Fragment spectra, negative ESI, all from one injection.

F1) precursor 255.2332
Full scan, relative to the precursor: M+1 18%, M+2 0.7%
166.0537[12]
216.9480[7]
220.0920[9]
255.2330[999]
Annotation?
Best ion formula, uncertain: C16H31O2-. tR 26.6 min. Energy setting: 35.

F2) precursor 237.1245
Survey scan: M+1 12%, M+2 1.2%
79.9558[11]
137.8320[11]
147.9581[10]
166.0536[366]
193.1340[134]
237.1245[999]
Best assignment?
Neutral losses: CO2 to 193.1340. Best ion formula, uncertain: C12H17N2O3-. This scan alone may not settle the call. tR 26.6 min. Energy setting: 35.

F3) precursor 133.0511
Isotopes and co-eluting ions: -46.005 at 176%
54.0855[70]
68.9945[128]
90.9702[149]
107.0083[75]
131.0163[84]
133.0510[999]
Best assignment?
Best ion formula, uncertain: C5H9O4-. tR 26.0 min. Energy setting: 35.

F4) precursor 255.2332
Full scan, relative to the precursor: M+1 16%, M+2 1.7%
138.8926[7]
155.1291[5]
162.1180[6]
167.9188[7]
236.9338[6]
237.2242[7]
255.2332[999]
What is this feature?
Neutral losses: H2O to 237.2242. Best ion formula, uncertain: C16H31O2-. tR 26.2 min. Energy setting: 35.

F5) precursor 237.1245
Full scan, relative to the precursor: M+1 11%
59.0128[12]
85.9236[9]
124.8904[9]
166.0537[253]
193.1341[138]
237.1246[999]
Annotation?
Neutral losses: CO2 to 193.1341. Best ion formula, uncertain: C12H17N2O3-. This scan alone may not settle the call. tR 25.8 min. Energy setting: 35.

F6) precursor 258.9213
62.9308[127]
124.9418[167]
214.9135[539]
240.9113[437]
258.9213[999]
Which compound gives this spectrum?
Reads as inorganic or metal-containing ion. Confidence 0.80. tR 26.4 min. Energy setting: 35.

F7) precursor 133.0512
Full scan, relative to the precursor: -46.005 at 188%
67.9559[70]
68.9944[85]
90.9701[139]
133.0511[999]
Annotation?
Best ion formula, uncertain: C5H9O4-. tR 26.4 min. Energy setting: 35.

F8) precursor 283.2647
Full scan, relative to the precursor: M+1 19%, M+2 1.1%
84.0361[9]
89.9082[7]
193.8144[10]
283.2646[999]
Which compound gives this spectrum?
Best ion formula, uncertain: C18H35O2-. tR 26.5 min. Energy setting: 35.

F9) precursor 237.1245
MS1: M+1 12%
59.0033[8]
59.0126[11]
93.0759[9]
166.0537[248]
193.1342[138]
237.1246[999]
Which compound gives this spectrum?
Neutral losses: CO2 to 193.1342. Best ion formula, uncertain: C12H17N2O3-. This scan alone may not settle the call. tR 26.2 min. Energy setting: 35.

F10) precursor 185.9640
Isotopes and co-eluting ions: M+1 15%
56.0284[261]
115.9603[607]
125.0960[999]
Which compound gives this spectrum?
Reads as inorganic or metal-containing ion. This scan alone may not settle the call. Confidence 0.78. tR 26.0 min. Energy setting: 35.

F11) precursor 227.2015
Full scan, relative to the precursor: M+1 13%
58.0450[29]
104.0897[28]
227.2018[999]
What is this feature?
Best ion formula, uncertain: C14H27O2-. This scan alone may not settle the call. tR 26.0 min. Energy setting: 35.

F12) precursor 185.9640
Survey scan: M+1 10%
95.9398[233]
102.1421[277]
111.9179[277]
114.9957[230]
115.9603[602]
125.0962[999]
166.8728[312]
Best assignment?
Reads as inorganic or metal-containing ion. This scan alone may not settle the call. Confidence 0.78. tR 26.4 min. Energy setting: 35.

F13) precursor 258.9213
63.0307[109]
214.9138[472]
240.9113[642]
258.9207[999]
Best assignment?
Reads as inorganic or metal-containing ion. This scan alone may not settle the call. Confidence 0.78. tR 26.0 min. Energy setting: 35.

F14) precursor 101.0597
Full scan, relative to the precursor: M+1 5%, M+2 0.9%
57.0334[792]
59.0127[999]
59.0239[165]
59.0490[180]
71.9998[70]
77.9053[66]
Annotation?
Neutral losses: C2H2O to 59.0490, C3H6 to 59.0127. tR 26.5 min. Energy setting: 35.

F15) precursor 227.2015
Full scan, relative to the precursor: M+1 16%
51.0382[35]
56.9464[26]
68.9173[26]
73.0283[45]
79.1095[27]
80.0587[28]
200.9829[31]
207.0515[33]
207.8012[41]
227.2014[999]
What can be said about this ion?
Best ion formula, uncertain: C14H27O2-. This scan alone may not settle the call. tR 26.5 min. Energy setting: 35.

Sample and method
Source: Mus musculus
Instrument: Thermo Q Exactive Orbitrap
Sample: genotype: Akita diabetic dam; material: fetal heart; health: diabetic pregnancy (hyperglycemic); treatment: 13C-glucose infusion of dam for 3 hours; time: embryonic day 10
Dataset: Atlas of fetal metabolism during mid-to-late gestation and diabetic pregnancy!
